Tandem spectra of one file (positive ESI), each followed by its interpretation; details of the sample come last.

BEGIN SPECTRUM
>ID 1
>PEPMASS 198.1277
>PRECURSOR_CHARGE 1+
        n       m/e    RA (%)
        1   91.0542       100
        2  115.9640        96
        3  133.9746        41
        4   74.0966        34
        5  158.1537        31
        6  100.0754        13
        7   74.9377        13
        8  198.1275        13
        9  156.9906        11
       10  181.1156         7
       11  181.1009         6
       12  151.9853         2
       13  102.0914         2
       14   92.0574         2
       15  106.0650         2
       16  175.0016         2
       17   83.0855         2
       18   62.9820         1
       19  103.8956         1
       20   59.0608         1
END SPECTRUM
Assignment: Ion formula C14H16N+; adduct and structure open. Some main peaks are unassigned, so the spectrum may be mixed. It comes off at 9.8 min.

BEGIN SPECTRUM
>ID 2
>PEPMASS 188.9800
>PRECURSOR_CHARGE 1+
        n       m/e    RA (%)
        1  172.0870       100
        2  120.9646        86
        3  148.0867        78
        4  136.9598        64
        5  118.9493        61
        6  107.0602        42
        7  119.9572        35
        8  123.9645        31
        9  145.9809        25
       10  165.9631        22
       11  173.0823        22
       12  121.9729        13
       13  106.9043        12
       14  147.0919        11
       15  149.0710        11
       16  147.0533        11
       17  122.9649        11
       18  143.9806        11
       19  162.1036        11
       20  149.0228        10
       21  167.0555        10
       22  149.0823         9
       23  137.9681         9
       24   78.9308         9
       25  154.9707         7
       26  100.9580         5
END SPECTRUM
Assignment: Likely inorganic or metal-containing ion. This scan alone may not settle the call. (p = 0.77). It comes off at 9.8 min.

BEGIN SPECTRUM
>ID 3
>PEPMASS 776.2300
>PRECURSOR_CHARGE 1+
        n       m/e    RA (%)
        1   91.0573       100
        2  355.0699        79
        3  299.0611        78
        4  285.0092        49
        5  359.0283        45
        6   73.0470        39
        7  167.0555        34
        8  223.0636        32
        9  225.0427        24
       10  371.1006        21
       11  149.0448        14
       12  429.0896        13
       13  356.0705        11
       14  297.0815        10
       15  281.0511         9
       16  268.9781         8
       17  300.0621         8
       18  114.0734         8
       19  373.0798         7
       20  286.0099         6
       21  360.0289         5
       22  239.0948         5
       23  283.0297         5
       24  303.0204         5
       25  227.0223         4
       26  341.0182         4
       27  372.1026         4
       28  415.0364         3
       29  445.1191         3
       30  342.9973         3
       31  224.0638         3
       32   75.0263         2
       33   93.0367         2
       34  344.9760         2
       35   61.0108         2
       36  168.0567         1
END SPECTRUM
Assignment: Likely siloxane background ion. (p = 0.95). It comes off at 9.8 min.

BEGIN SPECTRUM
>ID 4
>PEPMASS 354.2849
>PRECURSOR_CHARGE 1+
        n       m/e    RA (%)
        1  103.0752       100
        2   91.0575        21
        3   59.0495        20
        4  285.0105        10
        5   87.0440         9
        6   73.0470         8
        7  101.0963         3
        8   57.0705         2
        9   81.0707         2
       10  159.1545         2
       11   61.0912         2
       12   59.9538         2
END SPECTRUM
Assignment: C17H40NO6+; most likely C17H36O6 as [M+NH4]+. No structure assigned. (p = 0.74). It comes off at 9.9 min.
Peaks:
  103.0752 C5H11O2+
  87.0440 C4H7O2+
  59.0495 C3H7O+
Ranked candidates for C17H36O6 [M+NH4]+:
  CCCCOCCOCCOCOCCOCCOCCCC 0.21
  CCCCCCOCCOCCOCCOCCOCCOC 0.07
  something else 0.72

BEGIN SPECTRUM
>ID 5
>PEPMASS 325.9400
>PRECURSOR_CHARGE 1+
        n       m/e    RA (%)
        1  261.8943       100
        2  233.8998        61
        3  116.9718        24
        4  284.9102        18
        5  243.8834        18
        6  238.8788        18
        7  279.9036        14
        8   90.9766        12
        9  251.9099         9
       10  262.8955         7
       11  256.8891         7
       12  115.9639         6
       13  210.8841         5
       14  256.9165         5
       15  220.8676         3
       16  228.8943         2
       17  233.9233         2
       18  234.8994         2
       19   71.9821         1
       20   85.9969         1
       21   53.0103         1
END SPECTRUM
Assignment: Likely inorganic or metal-containing ion. (p = 0.80). It comes off at 9.9 min.

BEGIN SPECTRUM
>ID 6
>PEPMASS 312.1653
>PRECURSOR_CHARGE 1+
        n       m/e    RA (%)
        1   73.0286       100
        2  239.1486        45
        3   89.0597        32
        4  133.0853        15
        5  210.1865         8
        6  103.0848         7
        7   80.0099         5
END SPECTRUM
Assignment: C12H26NO8+; most likely C12H22O8 as [M+NH4]+. No structure assigned. (p = 0.73). It comes off at 9.9 min.
Peaks:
  239.1486 C10H23O6+
  133.0853 C6H13O3+
  89.0597 C4H9O2+
  73.0286 C3H5O2+
Ranked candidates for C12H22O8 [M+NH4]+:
  O=COCCOCCOCCOCCOCCOC=O (in silico) 0.18
  something else 0.82

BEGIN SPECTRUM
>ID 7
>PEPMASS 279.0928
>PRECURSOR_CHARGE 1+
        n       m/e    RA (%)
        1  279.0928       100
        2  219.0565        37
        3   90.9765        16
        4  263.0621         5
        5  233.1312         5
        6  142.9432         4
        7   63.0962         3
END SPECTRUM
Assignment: Ion formula C18H16OP+; adduct and structure open. This scan alone may not settle the call. It comes off at 9.9 min.

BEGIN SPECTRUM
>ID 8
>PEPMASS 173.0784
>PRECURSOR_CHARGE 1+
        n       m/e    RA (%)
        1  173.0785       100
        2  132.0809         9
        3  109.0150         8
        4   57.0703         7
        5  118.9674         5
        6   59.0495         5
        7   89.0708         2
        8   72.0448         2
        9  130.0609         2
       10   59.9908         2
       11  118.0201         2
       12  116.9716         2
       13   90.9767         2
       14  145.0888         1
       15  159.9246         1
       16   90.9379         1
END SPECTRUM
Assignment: Tentative composition C6H14NaO4+. The call may need more than this one scan. It comes off at 10.0 min.

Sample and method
Instrument: Q Exactive
Method: C18 RP-UHPLC positive, Q Exactive
Run type: blank
Project: cheese cultures - Jan 2018
